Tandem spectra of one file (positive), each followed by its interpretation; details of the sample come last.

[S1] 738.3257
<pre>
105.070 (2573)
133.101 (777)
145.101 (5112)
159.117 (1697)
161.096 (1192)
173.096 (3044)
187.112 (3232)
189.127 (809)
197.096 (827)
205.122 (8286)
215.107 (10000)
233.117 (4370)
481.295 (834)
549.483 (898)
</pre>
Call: Low-mass fragments fit 159.117 C12H15+, 145.101 C11H13+, 133.101 C10H13+, 105.070 C8H9+. Formula: undetermined. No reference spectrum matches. RT 3.9 min.

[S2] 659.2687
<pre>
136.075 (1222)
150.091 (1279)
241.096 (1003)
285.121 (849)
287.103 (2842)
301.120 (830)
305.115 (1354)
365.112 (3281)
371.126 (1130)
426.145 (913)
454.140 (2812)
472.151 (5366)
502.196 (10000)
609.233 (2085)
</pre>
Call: Low-mass fragments fit 150.091 C9H12NO+, 136.075 C8H10NO+. Formula: undetermined. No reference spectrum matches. RT 3.9 min.

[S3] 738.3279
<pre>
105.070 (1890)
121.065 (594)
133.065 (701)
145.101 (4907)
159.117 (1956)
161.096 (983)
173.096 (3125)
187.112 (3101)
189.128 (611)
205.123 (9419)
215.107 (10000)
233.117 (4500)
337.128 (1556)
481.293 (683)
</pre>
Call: Low-mass fragments fit 159.117 C12H15+, 145.101 C11H13+, 121.065 C8H9O+, 105.070 C8H9+. Candidate ion formulas, none certain: C43H48NO10+, score 0.48. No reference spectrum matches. RT 3.9 min.

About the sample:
Organism or sample type: Cucumis melo
MS platform: Q Exactive
Sample: material: leaf 6; treatment: Pseudomonas 1606 and 3610 together
Study: bacterized plants
